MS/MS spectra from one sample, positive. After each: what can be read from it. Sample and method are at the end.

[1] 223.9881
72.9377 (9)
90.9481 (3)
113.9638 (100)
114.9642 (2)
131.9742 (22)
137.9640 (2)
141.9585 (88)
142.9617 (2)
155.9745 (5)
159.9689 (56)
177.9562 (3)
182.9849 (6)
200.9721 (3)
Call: Reads as inorganic or metal-containing ion. Confidence 0.80. RT 5.6 min.

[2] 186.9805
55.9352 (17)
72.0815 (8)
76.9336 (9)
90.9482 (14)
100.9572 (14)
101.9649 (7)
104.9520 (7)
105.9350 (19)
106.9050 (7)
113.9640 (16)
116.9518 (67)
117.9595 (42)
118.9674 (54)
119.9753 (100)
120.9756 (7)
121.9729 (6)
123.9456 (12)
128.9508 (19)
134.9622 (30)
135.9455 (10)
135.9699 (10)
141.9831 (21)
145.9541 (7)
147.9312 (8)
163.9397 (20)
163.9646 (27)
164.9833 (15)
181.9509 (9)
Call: Reads as inorganic or metal-containing ion. Confidence 0.80. RT 5.7 min.

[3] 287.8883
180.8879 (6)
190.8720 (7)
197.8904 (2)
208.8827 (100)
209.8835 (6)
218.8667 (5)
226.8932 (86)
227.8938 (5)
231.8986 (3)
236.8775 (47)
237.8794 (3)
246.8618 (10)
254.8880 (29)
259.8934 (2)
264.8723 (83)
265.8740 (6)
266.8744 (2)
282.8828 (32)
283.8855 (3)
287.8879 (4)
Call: Reads as inorganic or metal-containing ion. Confidence 0.80. RT 5.7 min.

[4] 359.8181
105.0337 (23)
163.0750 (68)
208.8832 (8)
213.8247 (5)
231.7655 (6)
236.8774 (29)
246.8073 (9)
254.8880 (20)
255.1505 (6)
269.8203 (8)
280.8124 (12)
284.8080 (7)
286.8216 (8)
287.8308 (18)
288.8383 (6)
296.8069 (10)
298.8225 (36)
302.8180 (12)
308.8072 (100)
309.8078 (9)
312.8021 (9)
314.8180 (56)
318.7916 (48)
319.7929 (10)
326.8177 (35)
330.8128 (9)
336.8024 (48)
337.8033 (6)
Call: Reads as inorganic or metal-containing ion. Confidence 0.80. RT 5.7 min.

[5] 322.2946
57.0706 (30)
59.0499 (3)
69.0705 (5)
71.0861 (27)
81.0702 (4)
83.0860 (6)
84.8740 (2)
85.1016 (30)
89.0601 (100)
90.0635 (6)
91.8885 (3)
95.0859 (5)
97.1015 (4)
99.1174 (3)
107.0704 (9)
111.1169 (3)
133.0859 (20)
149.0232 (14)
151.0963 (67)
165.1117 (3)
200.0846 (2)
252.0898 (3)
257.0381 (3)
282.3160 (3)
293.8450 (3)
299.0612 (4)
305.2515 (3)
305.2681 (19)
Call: [M+NH4]+ of C17H36O4; probably 2-[2-(2-undecoxyethoxy)ethoxy]ethanol, CCCCCCCCCCCOCCOCCOCCO or a near isomer. Likely class: Organooxygen compounds. Confidence 0.71. RT 5.7 min.
Chance of each structure for C17H36O4 [M+NH4]+: 2-[2-(2-undecoxyethoxy)ethoxy]ethanol, CCCCCCCCCCCOCCOCCOCCO (71%) | other (29%)
Annotated peaks: m/z 57.0706 C4H9+ | m/z 69.0705 C5H9+ | m/z 71.0861 C5H11+ | m/z 83.0860 C6H11+ | m/z 85.1016 C6H13+ | m/z 95.0859 C7H11+ | m/z 107.0704 C4H11O3+ | m/z 151.0963 C6H15O4+ | m/z 305.2681 C17H37O4+

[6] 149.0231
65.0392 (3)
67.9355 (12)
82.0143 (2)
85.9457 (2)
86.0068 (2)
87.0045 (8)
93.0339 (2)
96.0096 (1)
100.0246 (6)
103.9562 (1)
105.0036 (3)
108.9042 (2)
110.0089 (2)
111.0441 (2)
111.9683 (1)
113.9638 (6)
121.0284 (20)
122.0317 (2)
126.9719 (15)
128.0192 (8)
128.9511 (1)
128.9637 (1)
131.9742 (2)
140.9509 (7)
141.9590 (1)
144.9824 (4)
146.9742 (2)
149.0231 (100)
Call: Ion formula C8H5O3+; adduct and structure open. RT 5.7 min.

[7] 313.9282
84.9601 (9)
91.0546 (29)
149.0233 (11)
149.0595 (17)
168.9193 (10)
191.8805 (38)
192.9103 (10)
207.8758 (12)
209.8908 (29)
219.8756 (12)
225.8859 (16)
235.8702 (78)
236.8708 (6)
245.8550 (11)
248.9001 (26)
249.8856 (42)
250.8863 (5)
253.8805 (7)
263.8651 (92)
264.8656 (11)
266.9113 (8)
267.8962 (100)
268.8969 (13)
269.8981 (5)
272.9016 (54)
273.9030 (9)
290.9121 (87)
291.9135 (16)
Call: Reads as inorganic or metal-containing ion. Confidence 0.80. RT 5.7 min.

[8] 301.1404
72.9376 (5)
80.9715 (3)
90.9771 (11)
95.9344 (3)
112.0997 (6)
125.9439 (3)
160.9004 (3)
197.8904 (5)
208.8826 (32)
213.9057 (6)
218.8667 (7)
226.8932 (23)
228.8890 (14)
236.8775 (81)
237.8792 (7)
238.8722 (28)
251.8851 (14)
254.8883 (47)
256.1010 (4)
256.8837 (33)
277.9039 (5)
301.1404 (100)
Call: Best ion formula, uncertain: C16H22NaO4+. This scan alone may not settle the call. Much of the strong signal is not assigned to this ion. RT 5.7 min.

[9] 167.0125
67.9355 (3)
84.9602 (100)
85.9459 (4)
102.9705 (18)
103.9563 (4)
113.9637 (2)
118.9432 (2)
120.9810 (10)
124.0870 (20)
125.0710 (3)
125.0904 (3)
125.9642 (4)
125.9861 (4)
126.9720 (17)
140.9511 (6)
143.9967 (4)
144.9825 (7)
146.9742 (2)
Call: Reads as inorganic or metal-containing ion. Confidence 0.80. RT 5.8 min.

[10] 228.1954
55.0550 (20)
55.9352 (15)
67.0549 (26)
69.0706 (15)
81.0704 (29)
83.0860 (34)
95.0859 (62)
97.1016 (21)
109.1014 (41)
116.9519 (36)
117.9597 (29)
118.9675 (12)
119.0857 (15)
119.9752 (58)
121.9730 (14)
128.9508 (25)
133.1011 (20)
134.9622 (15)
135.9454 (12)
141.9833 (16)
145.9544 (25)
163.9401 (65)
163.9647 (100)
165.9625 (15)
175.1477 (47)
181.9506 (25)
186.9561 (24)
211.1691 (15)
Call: Ion formula C13H26NO2+; adduct and structure open. This scan alone may not settle the call. RT 5.8 min.

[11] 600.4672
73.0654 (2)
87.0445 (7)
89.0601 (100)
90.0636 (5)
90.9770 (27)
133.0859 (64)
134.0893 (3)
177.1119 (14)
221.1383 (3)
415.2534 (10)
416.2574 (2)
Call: [M+NH4]+ of C30H62O10; probably Polidocanol, CCCCCCCCCCCCOCCOCCOCCOCCOCCOCCOCCOCCOCCO or a near isomer. Likely class: Organooxygen compounds. Confidence 0.84. RT 5.8 min.
Chance of each structure for C30H62O10 [M+NH4]+: Polidocanol, CCCCCCCCCCCCOCCOCCOCCOCCOCCOCCOCCOCCOCCO (84%) | other (16%)
Annotated peaks: m/z 87.0445 C4H7O2+ | m/z 89.0601 C4H9O2+ | m/z 133.0859 C6H13O3+ | m/z 177.1119 C8H17O4+ | m/z 415.2534 C18H39O10+

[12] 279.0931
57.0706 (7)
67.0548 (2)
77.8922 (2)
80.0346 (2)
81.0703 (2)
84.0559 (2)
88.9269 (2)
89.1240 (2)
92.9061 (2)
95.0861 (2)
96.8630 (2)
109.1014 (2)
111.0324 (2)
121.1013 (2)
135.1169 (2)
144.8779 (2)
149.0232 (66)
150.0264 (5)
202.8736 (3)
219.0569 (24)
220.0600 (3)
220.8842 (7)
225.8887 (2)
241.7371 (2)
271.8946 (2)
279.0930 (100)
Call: Best ion formula, uncertain: C18H16OP+. RT 5.8 min.

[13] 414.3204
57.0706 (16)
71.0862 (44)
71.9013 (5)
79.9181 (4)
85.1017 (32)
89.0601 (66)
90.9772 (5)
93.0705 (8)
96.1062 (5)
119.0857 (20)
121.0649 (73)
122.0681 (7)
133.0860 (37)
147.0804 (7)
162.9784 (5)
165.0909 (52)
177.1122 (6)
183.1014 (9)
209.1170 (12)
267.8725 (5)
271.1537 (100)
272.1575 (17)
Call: Tentatively nonoxynol 4, CCCCCCCCCc1ccc(OCCOCCOCCOCCO)cc1 or a related isomer (C23H40O5, [M+NH4]+). Confidence 0.51. RT 5.8 min.
Chance of each structure for C23H40O5 [M+NH4]+: CCCCCCC(C)(C)c1ccc(OCCOCCOCCOCCO)cc1 (30%) | nonoxynol 4, CCCCCCCCCc1ccc(OCCOCCOCCOCCO)cc1 (19%) | other (51%)
Annotated peaks: m/z 57.0706 C4H9+ | m/z 71.0862 C5H11+ | m/z 85.1017 C6H13+ | m/z 93.0705 C7H9+ | m/z 119.0857 C9H11+ | m/z 121.0649 C8H9O+ | m/z 147.0804 C10H11O+ | m/z 165.0909 C10H13O2+ | m/z 183.1014 C10H15O3+ | m/z 209.1170 C12H17O3+ | m/z 271.1537 C14H23O5+

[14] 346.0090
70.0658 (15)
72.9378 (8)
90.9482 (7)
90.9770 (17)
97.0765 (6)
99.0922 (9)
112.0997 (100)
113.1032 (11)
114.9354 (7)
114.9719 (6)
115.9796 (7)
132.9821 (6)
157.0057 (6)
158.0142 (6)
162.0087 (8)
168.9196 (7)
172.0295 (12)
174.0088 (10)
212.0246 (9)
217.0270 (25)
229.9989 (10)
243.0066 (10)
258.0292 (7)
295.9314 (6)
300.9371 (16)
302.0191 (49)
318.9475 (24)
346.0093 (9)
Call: Reads as iron adduct ion (FeC10H14N2O8+). Confidence 0.71. RT 5.8 min.

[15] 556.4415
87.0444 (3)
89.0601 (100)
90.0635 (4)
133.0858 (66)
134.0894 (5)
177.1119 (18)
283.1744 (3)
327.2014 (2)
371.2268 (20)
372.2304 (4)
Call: [M+NH4]+ of C28H58O9; probably Octaethylene glycol monododecyl ether, CCCCCCCCCCCCOCCOCCOCCOCCOCCOCCOCCOCCO or a near isomer. Likely class: Organooxygen compounds. Confidence 0.74. RT 5.8 min.
Chance of each structure for C28H58O9 [M+NH4]+: Octaethylene glycol monododecyl ether, CCCCCCCCCCCCOCCOCCOCCOCCOCCOCCOCCOCCO (74%) | other (26%)
Annotated peaks: m/z 89.0601 C4H9O2+ | m/z 133.0858 C6H13O3+ | m/z 177.1119 C8H17O4+ | m/z 371.2268 C16H35O9+

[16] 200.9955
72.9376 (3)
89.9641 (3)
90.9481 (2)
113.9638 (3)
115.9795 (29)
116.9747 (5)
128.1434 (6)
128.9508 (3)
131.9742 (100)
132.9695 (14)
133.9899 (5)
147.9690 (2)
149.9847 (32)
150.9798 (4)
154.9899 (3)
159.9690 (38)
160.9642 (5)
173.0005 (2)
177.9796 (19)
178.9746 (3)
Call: Reads as inorganic or metal-containing ion. Confidence 0.80. RT 5.9 min.

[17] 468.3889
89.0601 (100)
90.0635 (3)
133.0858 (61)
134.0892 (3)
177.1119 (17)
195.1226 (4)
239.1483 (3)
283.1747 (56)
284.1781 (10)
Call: Likely formula C24H50O7 ([M+NH4]+, ion C24H54NO7+). Likely class: Organooxygen compounds. Confidence 0.83. RT 5.9 min.
Chance of each structure for C24H50O7 [M+NH4]+: Hexaethylene glycol monododecyl ether, CCCCCCCCCCCCOCCOCCOCCOCCOCCOCCO (38%) | CCCCCCCCCCC(C)OCCOCCOCCOCCOCCOCCO (in silico) (5%) | other (57%)
Annotated peaks: m/z 283.1747 C12H27O7+

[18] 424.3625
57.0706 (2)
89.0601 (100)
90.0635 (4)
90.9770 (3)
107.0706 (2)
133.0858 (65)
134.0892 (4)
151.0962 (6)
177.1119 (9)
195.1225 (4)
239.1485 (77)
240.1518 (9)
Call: [M+NH4]+ of C22H46O6; probably Laureth-5, CCCCCCCCCCCCOCCOCCOCCOCCOCCO or a near isomer. Likely class: Organooxygen compounds. Confidence 0.78. RT 5.9 min.
Chance of each structure for C22H46O6 [M+NH4]+: Laureth-5, CCCCCCCCCCCCOCCOCCOCCOCCOCCO (49%) | CCCCCCCCCCC(C)OCCOCCOCCOCCOCCO (17%) | CCCCCCCCCC(CC)OCCOCCOCCOCCOCCO (9%) | CCCCCCCC(CCCC)OCCOCCOCCOCCOCCO (4%) | other (21%)
Annotated peaks: m/z 151.0962 C6H15O4+ | m/z 195.1225 C8H19O5+ | m/z 239.1485 C10H23O6+

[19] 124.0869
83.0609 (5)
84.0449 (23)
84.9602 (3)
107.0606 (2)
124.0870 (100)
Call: Best ion formula, uncertain: C6H10N3+. RT 5.9 min.

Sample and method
Organism: Homo sapiens
Instrument: Q Exactive
Material: blood plasma
Data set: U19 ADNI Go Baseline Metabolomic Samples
